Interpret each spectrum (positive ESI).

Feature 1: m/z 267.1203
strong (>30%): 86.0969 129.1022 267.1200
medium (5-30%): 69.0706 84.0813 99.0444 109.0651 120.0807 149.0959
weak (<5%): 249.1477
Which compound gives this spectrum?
Low-mass fragments fit 129.1022 C6H13N2O+, 120.0807 C8H10N+, 109.0651 C7H9O+, 99.0444 C5H7O2+, 86.0969 C5H12N+, 84.0813 C5H10N+. Often a marker: 86.0969 (leucine or isoleucine immonium), 84.0813 (lysine or pipecolate immonium); isomers are possible. tR 2.3 min.

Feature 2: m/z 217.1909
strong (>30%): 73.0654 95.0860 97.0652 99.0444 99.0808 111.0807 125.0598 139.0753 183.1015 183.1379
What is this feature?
Tentative composition C11H25N2O2+. This ion alone may not settle the call. Much of the strong signal is not assigned to this ion. tR 2.3 min.

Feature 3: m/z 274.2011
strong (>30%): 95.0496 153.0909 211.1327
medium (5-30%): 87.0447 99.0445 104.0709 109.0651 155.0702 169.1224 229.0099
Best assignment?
Tentative composition C14H28NO4+. tR 2.3 min.
Peak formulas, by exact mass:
  m/z 87.0447 C4H7O2+
  m/z 95.0496 C6H7O+
  m/z 99.0445 C5H7O2+
  m/z 109.0651 C7H9O+
  m/z 169.1224 C10H17O2+
  m/z 211.1327 C12H19O3+ (loss of C2H9NO)

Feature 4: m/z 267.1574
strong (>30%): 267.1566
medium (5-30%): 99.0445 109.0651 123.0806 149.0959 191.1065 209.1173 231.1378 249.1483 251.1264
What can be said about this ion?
Neutral losses: H2O to 249.1483, 2 H2O to 231.1378. Low-mass fragments fit 149.0959 C10H13O+, 123.0806 C8H11O+, 99.0445 C5H7O2+. tR 2.3 min.

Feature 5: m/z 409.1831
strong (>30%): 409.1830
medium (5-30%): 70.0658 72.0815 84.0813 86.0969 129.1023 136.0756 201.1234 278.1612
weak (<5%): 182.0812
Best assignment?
Low-mass fragments fit 136.0756 C8H10NO+, 129.1023 C6H13N2O+, 86.0969 C5H12N+, 84.0813 C5H10N+. Often a marker: 136.0756 (tyrosine immonium), 86.0969 (leucine or isoleucine immonium), 84.0813 (lysine or pipecolate immonium); isomers are possible. tR 2.3 min.

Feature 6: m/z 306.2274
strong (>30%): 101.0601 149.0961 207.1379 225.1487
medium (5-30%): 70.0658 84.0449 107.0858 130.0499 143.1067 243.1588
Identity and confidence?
Tentative composition C15H32NO5+. tR 2.3 min.
Peak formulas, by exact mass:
  m/z 101.0601 C5H9O2+
  m/z 107.0858 C8H11+
  m/z 143.1067 C8H15O2+
  m/z 149.0961 C10H13O+
  m/z 207.1379 C13H19O2+ (loss of C2H13NO3)
  m/z 225.1487 C13H21O3+ (loss of C2H11NO2)
  m/z 243.1588 C13H23O4+ (loss of C2H9NO)

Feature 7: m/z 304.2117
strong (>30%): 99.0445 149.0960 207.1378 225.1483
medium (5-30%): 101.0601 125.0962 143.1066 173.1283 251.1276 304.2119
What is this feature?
C15H30NO5+; most likely C15H26O5 as [M+NH4]+. No structure assigned. A better scan would help confirm this. tR 2.3 min.
Peak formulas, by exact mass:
  m/z 99.0445 C5H7O2+
  m/z 101.0601 C5H9O2+
  m/z 125.0962 C8H13O+
  m/z 143.1066 C8H15O2+
  m/z 149.0960 C10H13O+
  m/z 207.1378 C13H19O2+ (loss of C2H11NO3)
  m/z 225.1483 C13H21O3+ (loss of C2H9NO2)
  m/z 304.2119 precursor

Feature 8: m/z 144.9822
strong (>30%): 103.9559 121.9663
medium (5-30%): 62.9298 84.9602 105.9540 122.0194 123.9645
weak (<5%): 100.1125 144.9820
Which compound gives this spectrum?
Likely inorganic or metal-containing ion. tR 2.4 min.

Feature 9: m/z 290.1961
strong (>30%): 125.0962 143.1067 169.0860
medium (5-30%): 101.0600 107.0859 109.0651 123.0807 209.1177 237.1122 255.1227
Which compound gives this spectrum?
Tentative composition C14H28NO5+. tR 2.4 min.
Peak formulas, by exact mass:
  m/z 101.0600 C5H9O2+
  m/z 107.0859 C8H11+
  m/z 109.0651 C7H9O+
  m/z 123.0807 C8H11O+
  m/z 125.0962 C8H13O+
  m/z 143.1067 C8H15O2+
  m/z 209.1177 C12H17O3+ (loss of C2H11NO2)

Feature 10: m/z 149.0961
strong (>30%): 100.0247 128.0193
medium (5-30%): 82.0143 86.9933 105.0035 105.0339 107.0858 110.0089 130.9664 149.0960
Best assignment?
Tentative composition C10H13O+. Much of the strong signal is not assigned to this ion. tR 2.4 min.

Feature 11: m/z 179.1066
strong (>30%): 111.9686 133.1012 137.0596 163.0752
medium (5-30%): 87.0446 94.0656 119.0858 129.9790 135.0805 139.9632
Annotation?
C11H15O2+; most likely C11H14O2 as [M+H]+. No structure assigned. tR 2.4 min.
Peak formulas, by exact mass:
  m/z 87.0446 C4H7O2+ (loss of C7H8)
  m/z 119.0858 C9H11+ (loss of C2H4O2)
  m/z 133.1012 C10H13+ (loss of CH2O2)
  m/z 135.0805 C9H11O+ (loss of C2H4O)
  m/z 137.0596 C8H9O2+ (loss of C3H6)
  m/z 163.0752 C10H11O2+ (loss of CH4)

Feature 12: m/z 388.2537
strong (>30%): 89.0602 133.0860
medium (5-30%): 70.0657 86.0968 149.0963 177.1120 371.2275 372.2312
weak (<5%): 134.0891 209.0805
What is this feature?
Likely Octaethylene glycol, OCCOCCOCCOCCOCCOCCOCCOCCO (C16H34O9, [M+NH4]+). Likely class: Organooxygen compounds. tR 2.4 min.
Chance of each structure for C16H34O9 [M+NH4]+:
  Octaethylene glycol, OCCOCCOCCOCCOCCOCCOCCOCCO, p=0.88
  none of these, p=0.12
Peak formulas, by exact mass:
  m/z 89.0602 C4H9O2+
  m/z 133.0860 C6H13O3+
  m/z 149.0963 C10H13O+
  m/z 177.1120 C8H17O4+
  m/z 209.0805 C11H13O4+
  m/z 371.2275 C16H35O9+ (loss of NH3)

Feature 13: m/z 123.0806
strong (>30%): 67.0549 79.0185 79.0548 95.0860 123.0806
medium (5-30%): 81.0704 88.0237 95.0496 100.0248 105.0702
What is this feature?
C8H11O+; most likely C8H10O as [M+H]+. No structure assigned. tR 2.4 min.
Peak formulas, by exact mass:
  m/z 67.0549 C5H7+ (loss of C3H4O)
  m/z 79.0185 C5H3O+ (loss of C3H8)
  m/z 79.0548 C6H7+ (loss of C2H4O)
  m/z 81.0704 C6H9+ (loss of C2H2O)
  m/z 95.0496 C6H7O+ (loss of C2H4)
  m/z 95.0860 C7H11+ (loss of CO)
  m/z 105.0702 C8H9+ (loss of H2O)
  m/z 123.0806 precursor

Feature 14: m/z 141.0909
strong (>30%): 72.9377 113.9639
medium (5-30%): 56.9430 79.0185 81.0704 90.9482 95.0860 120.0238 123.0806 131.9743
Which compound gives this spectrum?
The ion is C8H13O2+. A better scan would help confirm this. Much of the strong signal is not assigned to this ion. tR 2.4 min.

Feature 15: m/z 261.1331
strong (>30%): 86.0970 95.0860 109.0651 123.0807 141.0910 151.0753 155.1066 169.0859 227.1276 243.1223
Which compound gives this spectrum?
Neutral losses: H2O to 243.1223. Low-mass fragments fit 155.1066 C9H15O2+, 141.0910 C8H13O2+, 123.0807 C8H11O+, 109.0651 C7H9O+, 95.0860 C7H11+, 86.0970 C5H12N+. Often a marker: 86.0970 (leucine or isoleucine immonium); isomers are possible. tR 2.4 min.

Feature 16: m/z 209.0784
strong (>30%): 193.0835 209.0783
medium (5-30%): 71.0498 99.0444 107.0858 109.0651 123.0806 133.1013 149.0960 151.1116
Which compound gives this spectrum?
C9H14NaO4+; most likely C9H14O4 as [M+Na]+. No structure assigned. A better scan would help confirm this. tR 2.4 min.
Peak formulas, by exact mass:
  m/z 71.0498 C4H7O+
  m/z 99.0444 C5H7O2+
  m/z 107.0858 C8H11+
  m/z 109.0651 C7H9O+
  m/z 123.0806 C8H11O+ (loss of CH3NaO3)
  m/z 209.0783 precursor

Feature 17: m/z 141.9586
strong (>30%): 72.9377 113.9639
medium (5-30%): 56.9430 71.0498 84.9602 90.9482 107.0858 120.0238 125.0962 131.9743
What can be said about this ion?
Likely inorganic or metal-containing ion. tR 2.5 min.

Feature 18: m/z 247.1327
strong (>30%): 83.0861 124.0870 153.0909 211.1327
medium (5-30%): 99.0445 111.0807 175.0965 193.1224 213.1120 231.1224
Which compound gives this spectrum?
Tentative composition C15H19O3+. tR 2.5 min.
Peak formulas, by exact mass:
  m/z 83.0861 C6H11+
  m/z 99.0445 C5H7O2+
  m/z 111.0807 C7H11O+
  m/z 153.0909 C9H13O2+ (loss of C6H6O)
  m/z 193.1224 C12H17O2+ (loss of C3H2O)

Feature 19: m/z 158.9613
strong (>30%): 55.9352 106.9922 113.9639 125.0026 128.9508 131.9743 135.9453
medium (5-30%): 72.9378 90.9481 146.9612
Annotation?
Likely inorganic or metal-containing ion. tR 2.5 min.

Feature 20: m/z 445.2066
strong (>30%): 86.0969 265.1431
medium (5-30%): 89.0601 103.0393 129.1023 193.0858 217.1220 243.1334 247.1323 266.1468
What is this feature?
Neutral losses: C6H12O6 to 265.1431. Low-mass fragments fit 129.1023 C6H13N2O+, 103.0393 C4H7O3+, 89.0601 C4H9O2+, 86.0969 C5H12N+. Often a marker: 89.0601 (polyethylene glycol unit), 86.0969 (leucine or isoleucine immonium); isomers are possible. tR 2.5 min.

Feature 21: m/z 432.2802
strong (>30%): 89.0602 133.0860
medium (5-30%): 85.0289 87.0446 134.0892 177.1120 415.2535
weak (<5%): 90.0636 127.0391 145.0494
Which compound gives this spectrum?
Likely Nonaethylene glycol, OCCOCCOCCOCCOCCOCCOCCOCCOCCO (C18H38O10, [M+NH4]+). Likely class: Organooxygen compounds. tR 2.5 min.
Chance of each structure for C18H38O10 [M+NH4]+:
  Nonaethylene glycol, OCCOCCOCCOCCOCCOCCOCCOCCOCCO, p=0.86
  none of these, p=0.14
Peak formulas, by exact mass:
  m/z 85.0289 C4H5O2+
  m/z 87.0446 C4H7O2+
  m/z 89.0602 C4H9O2+
  m/z 127.0391 C6H7O3+
  m/z 133.0860 C6H13O3+
  m/z 145.0494 C6H9O4+
  m/z 177.1120 C8H17O4+
  m/z 415.2535 C18H39O10+ (loss of NH3)

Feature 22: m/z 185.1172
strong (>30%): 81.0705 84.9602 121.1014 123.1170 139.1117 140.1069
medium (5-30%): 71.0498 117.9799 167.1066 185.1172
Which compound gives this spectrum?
Neutral losses: H2O to 167.1066, CH2O2 to 139.1117, CH2O2 + H2O to 121.1014. Low-mass fragments fit 140.1069 C8H14NO+, 139.1117 C9H15O+, 123.1170 C9H15+, 121.1014 C9H13+, 81.0705 C6H9+. tR 2.5 min.

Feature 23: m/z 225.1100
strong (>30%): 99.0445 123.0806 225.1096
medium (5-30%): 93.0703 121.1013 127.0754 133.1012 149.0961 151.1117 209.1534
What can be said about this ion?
Tentative composition C10H18NaO4+. The call may need more than this one scan. tR 2.5 min.
Peak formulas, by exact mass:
  m/z 93.0703 C7H9+
  m/z 99.0445 C5H7O2+
  m/z 121.1013 C9H13+
  m/z 123.0806 C8H11O+
  m/z 127.0754 C7H11O2+ (loss of C3H7NaO2)
  m/z 133.1012 C10H13+ (loss of H5NaO4)
  m/z 149.0961 C10H13O+ (loss of H5NaO3)
  m/z 151.1117 C10H15O+ (loss of H3NaO3)
  m/z 225.1096 precursor

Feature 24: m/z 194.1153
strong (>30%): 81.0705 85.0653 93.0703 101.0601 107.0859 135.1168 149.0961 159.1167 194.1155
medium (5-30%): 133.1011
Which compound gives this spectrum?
Low-mass fragments fit 101.0601 C5H9O2+, 85.0653 C5H9O+, 81.0705 C6H9+. tR 2.5 min.

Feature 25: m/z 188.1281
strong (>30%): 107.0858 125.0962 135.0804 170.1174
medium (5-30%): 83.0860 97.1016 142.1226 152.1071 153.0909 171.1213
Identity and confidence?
[M+H]+ of C9H17NO3; best candidate, uncertain: 9-amino-9-oxononanoic acid, NC(=O)CCCCCCCC(=O)O. Likely class: Fatty Acyls. tR 2.5 min.
Chance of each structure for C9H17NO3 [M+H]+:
  9-amino-9-oxononanoic acid, NC(=O)CCCCCCCC(=O)O, p=0.52
  8-amino-7-oxononanoic acid, CC(N)C(=O)CCCCCC(=O)O, p=0.07
  8-amino-2-methyl-8-oxooctanoic acid, CC(CCCCCC(N)=O)C(=O)O, p=0.05
  none of these, p=0.36
Peak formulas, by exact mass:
  m/z 83.0860 C6H11+
  m/z 97.1016 C7H13+ (loss of C2H5NO3)
  m/z 107.0858 C8H11+ (loss of CH7NO3)
  m/z 125.0962 C8H13O+ (loss of CH5NO2)
  m/z 135.0804 C9H11O+ (loss of 2 H2O + NH3)
  m/z 142.1226 C8H16NO+ (loss of CH2O2)
  m/z 152.1071 C9H14NO+ (loss of 2 H2O)
  m/z 153.0909 C9H13O2+ (loss of H2O + NH3)
  m/z 170.1174 C9H16NO2+ (loss of H2O)

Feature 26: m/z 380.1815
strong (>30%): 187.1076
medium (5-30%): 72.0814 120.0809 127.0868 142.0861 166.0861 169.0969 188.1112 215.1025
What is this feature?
Tentatively Asp-Val-Phe, CC(C)C(NC(=O)C(N)CC(=O)O)C(=O)NC(Cc1ccccc1)C(=O)O or a related isomer (C18H25N3O6, [M+H]+). Likely class: Polypeptides. tR 2.5 min.
Chance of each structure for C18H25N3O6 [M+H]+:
  Asp-Val-Phe, CC(C)C(NC(=O)C(N)CC(=O)O)C(=O)NC(Cc1ccccc1)C(=O)O, p=0.68
  none of these, p=0.32
Peak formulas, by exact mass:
  m/z 72.0814 C4H10N+
  m/z 120.0809 C8H10N+
  m/z 127.0868 C6H11N2O+
  m/z 142.0861 C7H12NO2+
  m/z 166.0861 C9H12NO2+
  m/z 169.0969 C8H13N2O2+
  m/z 187.1076 C8H15N2O3+
  m/z 215.1025 C9H15N2O4+

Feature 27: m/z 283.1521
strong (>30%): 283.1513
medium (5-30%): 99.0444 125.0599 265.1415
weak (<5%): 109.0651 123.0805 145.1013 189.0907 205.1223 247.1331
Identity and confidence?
Neutral losses: H2O to 265.1415. Low-mass fragments fit 145.1013 C11H13+, 123.0805 C8H11O+, 99.0444 C5H7O2+. tR 2.6 min.

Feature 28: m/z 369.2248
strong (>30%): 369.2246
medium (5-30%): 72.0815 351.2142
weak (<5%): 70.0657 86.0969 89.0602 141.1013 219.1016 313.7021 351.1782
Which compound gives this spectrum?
Neutral losses: H2O to 351.2142. Low-mass fragments fit 89.0602 C4H9O2+, 86.0969 C5H12N+, 70.0657 C4H8N+. Often a marker: 89.0602 (polyethylene glycol unit), 86.0969 (leucine or isoleucine immonium), 70.0657 (proline immonium); isomers are possible. tR 2.6 min.

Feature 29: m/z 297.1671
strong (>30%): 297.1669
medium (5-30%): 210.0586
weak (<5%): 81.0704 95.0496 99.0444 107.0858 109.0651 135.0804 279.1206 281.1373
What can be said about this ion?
Tentative composition C14H26NaO5+. The call may need more than this one scan. tR 2.6 min.
Peak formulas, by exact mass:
  m/z 81.0704 C6H9+
  m/z 95.0496 C6H7O+
  m/z 99.0444 C5H7O2+
  m/z 107.0858 C8H11+
  m/z 109.0651 C7H9O+
  m/z 135.0804 C9H11O+
  m/z 281.1373 C13H22NaO5+ (loss of CH4)
  m/z 297.1669 precursor

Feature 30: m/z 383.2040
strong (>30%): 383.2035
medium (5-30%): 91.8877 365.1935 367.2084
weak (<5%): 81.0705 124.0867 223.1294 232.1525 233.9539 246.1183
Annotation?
Neutral losses: H2O to 365.1935. Low-mass fragments fit 81.0705 C6H9+. tR 2.6 min.

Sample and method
Organism listed for the study: Homo sapiens
MS platform: Q Exactive
Study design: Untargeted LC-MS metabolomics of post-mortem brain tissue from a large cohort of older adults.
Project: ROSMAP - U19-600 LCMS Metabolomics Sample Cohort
